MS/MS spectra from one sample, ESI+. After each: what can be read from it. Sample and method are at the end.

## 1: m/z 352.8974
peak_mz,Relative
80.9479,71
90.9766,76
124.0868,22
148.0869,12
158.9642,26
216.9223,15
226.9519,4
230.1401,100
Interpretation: Reads as inorganic or metal-containing ion. A better scan would help confirm this. (p = 0.78). Eluted at 767 s.

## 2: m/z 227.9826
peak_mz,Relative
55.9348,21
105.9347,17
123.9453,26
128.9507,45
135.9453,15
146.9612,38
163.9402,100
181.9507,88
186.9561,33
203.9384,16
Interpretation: Reads as inorganic or metal-containing ion. (p = 0.80). Eluted at 855 s.

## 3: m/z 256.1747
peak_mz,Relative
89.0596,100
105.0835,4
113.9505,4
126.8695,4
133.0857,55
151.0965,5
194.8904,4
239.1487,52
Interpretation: [M+NH4]+ of C10H22O6; probably pentaethylene glycol, OCCOCCOCCOCCOCCO or a near isomer. (p = 0.74). Eluted at 635 s.
Peak assignments: 239.1487 C10H23O6+ loss of NH3 | 151.0965 C6H15O4+ | 133.0857 C6H13O3+ | 89.0596 C4H9O2+
Ranked candidates for C10H22O6 [M+NH4]+: 0.45 pentaethylene glycol, OCCOCCOCCOCCOCCO | 0.55 something else

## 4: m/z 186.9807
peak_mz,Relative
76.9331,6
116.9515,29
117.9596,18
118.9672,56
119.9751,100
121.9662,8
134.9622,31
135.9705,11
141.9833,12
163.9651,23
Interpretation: Reads as inorganic or metal-containing ion. (p = 0.80). Eluted at 739 s.

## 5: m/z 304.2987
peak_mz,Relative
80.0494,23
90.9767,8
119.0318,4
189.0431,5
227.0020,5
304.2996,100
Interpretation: Best ion formula, uncertain: C21H38N+. Likely class: Pyridines and derivatives. (p = 0.89). Eluted at 638 s.
Peak assignments: 304.2996 C21H38N+ precursor | 80.0494 C5H6N+

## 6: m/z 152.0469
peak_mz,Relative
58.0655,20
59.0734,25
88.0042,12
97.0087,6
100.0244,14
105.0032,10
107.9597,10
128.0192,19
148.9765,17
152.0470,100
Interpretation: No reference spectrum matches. No confident formula. Eluted at 818 s.

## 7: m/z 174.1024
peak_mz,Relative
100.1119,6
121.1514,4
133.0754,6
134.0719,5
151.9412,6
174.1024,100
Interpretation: Ion formula C10H12N3+; adduct and structure open. A better scan would help confirm this. Eluted at 637 s.

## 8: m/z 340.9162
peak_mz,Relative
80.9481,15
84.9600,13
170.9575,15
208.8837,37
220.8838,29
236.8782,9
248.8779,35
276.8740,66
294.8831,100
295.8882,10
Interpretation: Reads as inorganic or metal-containing ion. (p = 0.80). Eluted at 776 s.

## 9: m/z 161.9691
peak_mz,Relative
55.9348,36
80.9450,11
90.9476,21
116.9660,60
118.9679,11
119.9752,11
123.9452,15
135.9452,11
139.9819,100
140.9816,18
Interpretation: Reads as inorganic or metal-containing ion. (p = 0.80). Eluted at 857 s.

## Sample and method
Mass spectrometer: Q Exactive
Run type: blank
Method: Luna 1.6 um C18 PS
Project: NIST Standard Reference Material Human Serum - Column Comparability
Tags: GNPS, NIST, Serum, Chromatography
